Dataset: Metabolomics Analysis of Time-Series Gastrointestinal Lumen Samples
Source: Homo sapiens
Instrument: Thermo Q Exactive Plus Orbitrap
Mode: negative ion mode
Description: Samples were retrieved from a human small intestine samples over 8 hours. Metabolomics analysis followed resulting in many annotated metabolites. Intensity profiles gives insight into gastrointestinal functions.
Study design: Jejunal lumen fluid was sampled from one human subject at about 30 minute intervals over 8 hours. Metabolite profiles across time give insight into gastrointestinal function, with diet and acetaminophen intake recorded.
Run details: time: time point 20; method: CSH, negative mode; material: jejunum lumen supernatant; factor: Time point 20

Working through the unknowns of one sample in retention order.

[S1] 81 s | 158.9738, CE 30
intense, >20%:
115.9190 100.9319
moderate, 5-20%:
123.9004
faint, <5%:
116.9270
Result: Reads as inorganic or metal-containing ion.

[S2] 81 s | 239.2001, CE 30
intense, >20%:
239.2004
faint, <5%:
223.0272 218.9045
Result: Best ion formula, uncertain: C15H27O2-.

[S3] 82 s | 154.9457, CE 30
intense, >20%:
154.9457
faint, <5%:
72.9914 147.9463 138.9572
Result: Best ion formula, uncertain: C7HCl2-. May be an in-source fragment.

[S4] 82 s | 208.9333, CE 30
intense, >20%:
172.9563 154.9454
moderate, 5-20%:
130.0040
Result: C7H4Cl3O-; most likely C7H5Cl3O as [M-H]-. No structure assigned.
Peaks: 172.9563 C7H3Cl2O- (loss of HCl)

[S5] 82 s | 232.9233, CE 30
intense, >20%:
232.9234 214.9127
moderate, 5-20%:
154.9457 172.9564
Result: Reads as inorganic or metal-containing ion. This scan alone may not settle the call.

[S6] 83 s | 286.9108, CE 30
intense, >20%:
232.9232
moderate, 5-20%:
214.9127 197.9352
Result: Reads as metal adduct ion.

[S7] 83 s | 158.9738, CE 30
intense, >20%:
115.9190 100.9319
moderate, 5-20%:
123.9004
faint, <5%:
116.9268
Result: Reads as inorganic or metal-containing ion.

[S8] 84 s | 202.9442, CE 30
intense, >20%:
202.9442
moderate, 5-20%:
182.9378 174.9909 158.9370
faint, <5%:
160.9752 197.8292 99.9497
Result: Reads as inorganic or metal-containing ion.

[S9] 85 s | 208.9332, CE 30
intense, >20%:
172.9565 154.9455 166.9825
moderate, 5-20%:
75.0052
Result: C7H4Cl3O-; most likely C7H5Cl3O as [M-H]-. No structure assigned.
Peaks: 172.9565 C7H3Cl2O- (loss of HCl)

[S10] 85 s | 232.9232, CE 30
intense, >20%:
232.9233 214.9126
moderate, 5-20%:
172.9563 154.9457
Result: Reads as inorganic or metal-containing ion. This scan alone may not settle the call.

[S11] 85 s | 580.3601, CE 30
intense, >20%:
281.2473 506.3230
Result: Tentatively the lipid LPC 18:1 (C26H52NO7P, [M+CH3COO]-). This scan alone may not settle the call.
Peaks: 281.2473 C18H33O2-; 506.3230 C25H49NO7P- (loss of C3H6O2)

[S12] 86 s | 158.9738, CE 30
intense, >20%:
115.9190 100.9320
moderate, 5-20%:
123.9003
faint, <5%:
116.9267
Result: Reads as inorganic or metal-containing ion.

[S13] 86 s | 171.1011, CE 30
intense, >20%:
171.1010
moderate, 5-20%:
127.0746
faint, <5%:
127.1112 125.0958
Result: Best ion formula, uncertain: C9H15O3-.

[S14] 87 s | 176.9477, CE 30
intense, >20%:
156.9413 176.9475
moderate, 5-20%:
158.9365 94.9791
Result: Neutral losses: H2O to 158.9365, HF to 156.9413. Formula: undetermined. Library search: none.

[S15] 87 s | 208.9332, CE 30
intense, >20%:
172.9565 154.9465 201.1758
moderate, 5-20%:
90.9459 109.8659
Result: Ion formula C7H4Cl3O-; adduct and structure open. This scan alone may not settle the call.
